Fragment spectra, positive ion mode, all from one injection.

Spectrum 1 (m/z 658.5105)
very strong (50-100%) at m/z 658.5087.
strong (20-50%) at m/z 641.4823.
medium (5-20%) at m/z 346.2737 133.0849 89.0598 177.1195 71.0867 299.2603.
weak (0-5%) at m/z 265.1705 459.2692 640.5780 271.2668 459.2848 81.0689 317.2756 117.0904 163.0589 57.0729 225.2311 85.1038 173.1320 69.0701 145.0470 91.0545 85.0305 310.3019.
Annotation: Ion formula probably C33H72NO11+. Estimated probability 0.58. Retention 7.8 min.
Fragment ions: 69.0701 C5H9+; 71.0867 C5H11+; 81.0689 C6H9+; 89.0598 C4H9O2+; 91.0545 C7H7+; 117.0904 C6H13O2+; 133.0849 C6H13O3+; 163.0589 C6H11O5+; 173.1320 C13H17+; 299.2603 C18H35O3+; 346.2737 C22H36NO2+; 459.2848 C20H43O11+; 641.4823 C33H69O11+; 658.5087 C33H72NO11+ (precursor)

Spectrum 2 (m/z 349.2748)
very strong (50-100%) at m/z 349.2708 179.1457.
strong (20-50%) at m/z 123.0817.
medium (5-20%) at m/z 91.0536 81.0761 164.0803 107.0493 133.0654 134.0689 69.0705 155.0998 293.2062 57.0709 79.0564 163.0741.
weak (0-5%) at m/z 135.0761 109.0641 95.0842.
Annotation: Ion formula C22H37O3+; adduct and structure open. A better scan would help confirm this. Retention 7.8 min.

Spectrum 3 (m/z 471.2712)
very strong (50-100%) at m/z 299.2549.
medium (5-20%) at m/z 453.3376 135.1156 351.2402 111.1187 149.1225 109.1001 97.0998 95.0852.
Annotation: Ion formula probably C21H44O9P+. Retention 7.8 min.

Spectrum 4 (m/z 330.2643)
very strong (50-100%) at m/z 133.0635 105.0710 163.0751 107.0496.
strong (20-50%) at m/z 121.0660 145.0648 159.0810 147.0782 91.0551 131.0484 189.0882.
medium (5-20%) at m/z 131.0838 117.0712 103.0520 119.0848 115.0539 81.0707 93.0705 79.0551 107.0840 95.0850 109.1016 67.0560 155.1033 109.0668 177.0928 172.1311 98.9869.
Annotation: Ion formula probably C18H36NO4+. Estimated probability 0.77. Retention 7.8 min.
Fragment ions: 67.0560 C5H7+; 79.0551 C6H7+; 81.0707 C6H9+; 91.0551 C7H7+; 93.0705 C7H9+; 95.0850 C7H11+; 105.0710 C8H9+; 107.0496 C7H7O+; 109.1016 C8H13+; 115.0539 C9H7+; 117.0712 C9H9+; 119.0848 C9H11+; 121.0660 C8H9O+; 131.0484 C9H7O+; 133.0635 C9H9O+; 145.0648 C10H9O+; 159.0810 C11H11O+; 163.0751 C10H11O2+; 177.0928 C11H13O2+

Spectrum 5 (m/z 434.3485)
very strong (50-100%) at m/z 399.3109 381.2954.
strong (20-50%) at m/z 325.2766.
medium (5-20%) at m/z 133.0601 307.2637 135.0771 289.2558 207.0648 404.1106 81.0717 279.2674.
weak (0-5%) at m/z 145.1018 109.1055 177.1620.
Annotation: Probably MG 20:1;O2, C23H44O6, as [M+NH4]+. Estimated probability 0.86. Retention 7.9 min.
Fragment ions: 81.0717 C6H9+; 145.1018 C11H13+; 289.2558 C20H33O+; 307.2637 C20H35O2+; 325.2766 C20H37O3+; 399.3109 C23H43O5+

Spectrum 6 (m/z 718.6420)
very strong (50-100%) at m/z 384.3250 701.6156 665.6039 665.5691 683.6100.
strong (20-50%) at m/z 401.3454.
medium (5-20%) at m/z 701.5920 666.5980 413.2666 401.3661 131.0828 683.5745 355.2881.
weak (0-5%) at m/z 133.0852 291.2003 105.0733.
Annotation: Ion formula probably C44H84N3O4+. Estimated probability 0.83. Retention 7.9 min.
Candidates for C44H80N2O4 [M+NH4]+, with the chance of each: CCCCCCC(O)CCCCCCCCCCC(=O)NCc1cccc(CNC(=O)CCCCCCCCCCC(O)CCCCCC)c1, p=0.30; CCCCCCC(O)CCCCCCCCCCC(=O)NCc1ccc(CNC(=O)CCCCCCCCCCC(O)CCCCCC)cc1, p=0.08; none of these, p=0.62
Fragment ions: 131.0828 C5H11N2O2+; 401.3454 C27H45O2+; 665.6039 C44H77N2O2+; 666.5980 C43H76N3O2+; 683.6100 C44H79N2O3+; 701.6156 C44H81N2O4+

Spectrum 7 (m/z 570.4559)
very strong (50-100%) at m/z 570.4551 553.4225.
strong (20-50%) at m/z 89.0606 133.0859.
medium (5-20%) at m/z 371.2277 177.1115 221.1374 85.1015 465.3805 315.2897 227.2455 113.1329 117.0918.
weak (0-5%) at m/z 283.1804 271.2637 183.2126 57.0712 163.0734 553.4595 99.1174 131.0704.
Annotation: Likely formula C29H60O9 ([M+NH4]+, ion C29H64NO9+). Estimated probability 0.94. Retention 7.9 min.
Candidates for C29H60O9 [M+NH4]+, with the chance of each: CCCCCCCCCCCCCOCCOCCOCCOCCOCCOCCOCCOCCO, p=0.38; CC(C)CCCCCCCCCCOCCOCCOCCOCCOCCOCCOCCOCCO, p=0.06; CCC(C)CCCCCCCCCOCCOCCOCCOCCOCCOCCOCCOCCO (in silico), p=0.03; none of these, p=0.53
Fragment ions: 57.0712 C4H9+; 85.1015 C6H13+; 89.0606 C4H9O2+; 99.1174 C7H15+; 113.1329 C8H17+; 117.0918 C6H13O2+; 131.0704 C6H11O3+; 133.0859 C6H13O3+; 177.1115 C8H17O4+; 183.2126 C13H27+; 221.1374 C10H21O5+; 271.2637 C17H35O2+; 371.2277 C16H35O9+; 465.3805 C25H53O7+; 570.4551 C29H64NO9+ (precursor)

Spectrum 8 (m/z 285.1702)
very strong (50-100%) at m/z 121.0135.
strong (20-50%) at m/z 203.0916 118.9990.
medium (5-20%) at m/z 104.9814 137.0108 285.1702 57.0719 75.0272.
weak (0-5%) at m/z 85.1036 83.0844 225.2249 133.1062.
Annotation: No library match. Ranked ion formulas (unconfirmed): C15H25O5+ (56% of fragment height); C16H29S2+ (62% of fragment height). The first would be C15H24O5 as [M+H]+. Under C15H25O5+: main product ions: 203.0916 C9H15O5+, 121.0135 C3H5O5+, 118.9990 C3H3O5+, 104.9814 C2HO5+, 83.0844 C6H11+. Retention 7.8 min.

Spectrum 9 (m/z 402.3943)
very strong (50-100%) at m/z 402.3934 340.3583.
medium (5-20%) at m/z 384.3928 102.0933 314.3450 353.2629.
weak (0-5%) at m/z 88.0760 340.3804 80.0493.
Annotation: Ion formula probably C24H52NO3+. Estimated probability 0.68. Retention 7.8 min.
Candidates, with the chance of each: 2-[2-(2-hydroxyethoxy)ethyl-octadecylamino]ethanol, CCCCCCCCCCCCCCCCCCN(CCO)CCOCCO as [M+H]+, p=0.14; bis(2-hydroxyethyl)-(2-hydroxynonadecyl)-methylazanium, CCCCCCCCCCCCCCCCCC(O)C[N+](C)(CCO)CCO as [M]+, p=0.04; none of these, p=0.82
Fragment ions: 80.0493 C5H6N+; 88.0760 C4H10NO+; 314.3450 C20H44NO+; 340.3583 C22H46NO+; 402.3934 C24H52NO3+ (precursor)

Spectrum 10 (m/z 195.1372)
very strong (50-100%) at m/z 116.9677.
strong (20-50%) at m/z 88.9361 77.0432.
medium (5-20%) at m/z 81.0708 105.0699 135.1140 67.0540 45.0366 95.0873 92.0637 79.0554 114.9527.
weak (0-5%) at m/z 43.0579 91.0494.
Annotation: Likely formula C12H18O2 ([M+H]+, ion C12H19O2+). Much of the strong signal is not assigned to this ion. Retention 7.8 min.

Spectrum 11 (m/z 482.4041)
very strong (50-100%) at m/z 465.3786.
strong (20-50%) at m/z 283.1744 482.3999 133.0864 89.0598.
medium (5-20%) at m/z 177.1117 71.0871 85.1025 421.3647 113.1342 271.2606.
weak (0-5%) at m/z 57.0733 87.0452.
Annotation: Likely formula C25H52O7 ([M+NH4]+, ion C25H56NO7+). Likely class: Organooxygen compounds. Estimated probability 0.86. Retention 7.9 min.
Candidates for C25H52O7 [M+NH4]+, with the chance of each: CCCCCCCCCCCCCOCCOCCOCCOCCOCCOCCO, p=0.33; CC(C)CCCCCCCCCCOCCOCCOCCOCCOCCOCCO, p=0.15; none of these, p=0.52
Fragment ions: 71.0871 C5H11+; 85.1025 C6H13+; 87.0452 C4H7O2+; 113.1342 C8H17+; 283.1744 C12H27O7+; 465.3786 C25H53O7+

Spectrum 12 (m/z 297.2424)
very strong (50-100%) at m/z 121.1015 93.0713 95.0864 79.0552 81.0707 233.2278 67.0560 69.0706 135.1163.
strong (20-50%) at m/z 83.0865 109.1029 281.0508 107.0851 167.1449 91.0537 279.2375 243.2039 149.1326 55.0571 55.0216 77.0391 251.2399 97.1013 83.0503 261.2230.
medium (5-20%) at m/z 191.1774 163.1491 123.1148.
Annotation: Likely formula C18H32O3 ([M+H]+, ion C18H33O3+). Estimated probability 0.86. Retention 7.8 min.
Fragment ions: 67.0560 C5H7+; 69.0706 C5H9+; 77.0391 C6H5+; 79.0552 C6H7+; 81.0707 C6H9+; 83.0503 C5H7O+; 83.0865 C6H11+; 91.0537 C7H7+; 93.0713 C7H9+; 95.0864 C7H11+; 97.1013 C7H13+; 107.0851 C8H11+; 109.1029 C8H13+; 121.1015 C9H13+; 135.1163 C10H15+; 149.1326 C11H17+; 163.1491 C12H19+; 167.1449 C11H19O+; 233.2278 C17H29+; 251.2399 C17H31O+; 261.2230 C18H29O+

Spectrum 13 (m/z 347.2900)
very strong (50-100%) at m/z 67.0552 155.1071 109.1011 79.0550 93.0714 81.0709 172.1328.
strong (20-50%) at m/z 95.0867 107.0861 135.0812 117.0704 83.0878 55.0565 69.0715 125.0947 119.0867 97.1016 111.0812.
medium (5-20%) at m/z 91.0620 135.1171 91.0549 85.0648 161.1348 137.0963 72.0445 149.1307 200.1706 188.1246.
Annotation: Ion formula probably C18H39N2O4+. Estimated probability 0.56. Retention 7.9 min.
Fragment ions: 67.0552 C5H7+; 69.0715 C5H9+; 72.0445 C3H6NO+; 79.0550 C6H7+; 81.0709 C6H9+; 85.0648 C5H9O+; 91.0549 C7H7+; 93.0714 C7H9+; 95.0867 C7H11+; 97.1016 C7H13+; 107.0861 C8H11+; 109.1011 C8H13+; 111.0812 C7H11O+; 117.0704 C9H9+; 119.0867 C9H11+; 125.0947 C8H13O+; 135.0812 C9H11O+; 135.1171 C10H15+; 137.0963 C9H13O+; 155.1071 C9H15O2+; 172.1328 C9H18NO2+

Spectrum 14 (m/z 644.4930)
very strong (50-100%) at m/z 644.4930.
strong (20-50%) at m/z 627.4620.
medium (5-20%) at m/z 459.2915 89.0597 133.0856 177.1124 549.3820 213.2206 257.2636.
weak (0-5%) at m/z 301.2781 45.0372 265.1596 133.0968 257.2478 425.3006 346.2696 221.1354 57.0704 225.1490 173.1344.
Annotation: Ion formula probably C32H70NO11+. Retention 7.9 min.

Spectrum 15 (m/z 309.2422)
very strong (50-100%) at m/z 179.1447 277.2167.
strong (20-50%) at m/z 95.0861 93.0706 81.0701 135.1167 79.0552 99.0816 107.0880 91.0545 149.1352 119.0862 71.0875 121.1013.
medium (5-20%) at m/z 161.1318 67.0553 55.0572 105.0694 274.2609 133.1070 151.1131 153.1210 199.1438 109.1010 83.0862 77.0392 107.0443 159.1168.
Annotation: Tentatively the lipid FA 18:3;O methyl ester (C19H32O3, [M+H]+). Estimated probability 0.63. Retention 7.8 min.
Fragment ions: 67.0553 C5H7+; 77.0392 C6H5+; 79.0552 C6H7+; 81.0701 C6H9+; 83.0862 C6H11+; 91.0545 C7H7+; 93.0706 C7H9+; 95.0861 C7H11+; 99.0816 C6H11O+; 105.0694 C8H9+; 109.1010 C8H13+; 119.0862 C9H11+; 121.1013 C9H13+; 135.1167 C10H15+; 151.1131 C10H15O+; 159.1168 C12H15+; 161.1318 C12H17+; 179.1447 C12H19O+; 277.2167 C18H29O2+

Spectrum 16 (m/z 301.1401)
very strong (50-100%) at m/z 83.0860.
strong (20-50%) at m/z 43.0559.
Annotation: Ion formula probably C16H22NaO4+. Another ion of the same compound would help confirm this. Estimated probability 0.71. Retention 7.9 min.
Fragment ions: 43.0559 C3H7+; 83.0860 C6H11+

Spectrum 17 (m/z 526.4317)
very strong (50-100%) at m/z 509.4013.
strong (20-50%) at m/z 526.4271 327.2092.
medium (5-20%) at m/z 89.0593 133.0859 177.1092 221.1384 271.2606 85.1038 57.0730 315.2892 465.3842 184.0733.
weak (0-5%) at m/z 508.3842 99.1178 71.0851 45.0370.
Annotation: Likely formula C27H56O8 ([M+NH4]+, ion C27H60NO8+). Estimated probability 0.88. Retention 7.8 min.
Candidates for C27H56O8 [M+NH4]+, with the chance of each: CCCCCCCCCCCCCOCCOCCOCCOCCOCCOCCOCCO, p=0.23; CC(C)CCCCCCCCCCOCCOCCOCCOCCOCCOCCOCCO, p=0.16; none of these, p=0.61
Fragment ions: 71.0851 C5H11+; 99.1178 C7H15+; 465.3842 C25H53O7+; 509.4013 C27H57O8+; 526.4271 C27H60NO8+ (precursor)

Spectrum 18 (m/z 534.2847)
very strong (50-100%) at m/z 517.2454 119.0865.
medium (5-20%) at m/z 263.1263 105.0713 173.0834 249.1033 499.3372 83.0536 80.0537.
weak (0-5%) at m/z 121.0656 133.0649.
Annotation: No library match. Ranked ion formulas (unconfirmed): C25H45NO9P+ (83% of fragment height). Low-mass fragments fit 119.0865 C9H11+. Retention 7.8 min.

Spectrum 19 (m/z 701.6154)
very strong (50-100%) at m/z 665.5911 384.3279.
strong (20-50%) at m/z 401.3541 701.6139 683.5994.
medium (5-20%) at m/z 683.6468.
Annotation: Ion formula probably C44H81N2O4+. Another ion of the same compound would help confirm this. Retention 7.9 min.

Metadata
Source given for the study: unidentified soil organisms
Mass spectrometer: TripleTOF 5600
Method: positive mode, TripleTOF 5600
Material: soil
Title: Nitrogen deposition soil samples
Keywords: untargeted soil metabolomics
